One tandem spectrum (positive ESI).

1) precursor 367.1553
(325.1444, 100)[C20H21O4+]  (367.1549, 19)[C22H23O5+ (precursor)]  (98.9761, 10)  (343.1555, 10)  (109.9921, 4)  (103.0675, 2)  (214.1309, 2)  (228.0873, 2)  (199.8174, 2)  (126.0352, 2)
What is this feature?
Best ion formula, uncertain: C22H23O5+. Retention 839 s.

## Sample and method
Organism: Pseudomonas fluorescens
Acquired on: Q Exactive
Preparation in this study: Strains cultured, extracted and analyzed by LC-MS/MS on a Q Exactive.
Run details: strain: FW300-N2E3
Study: Tiny Earth JGI strains Batch 1
Accession: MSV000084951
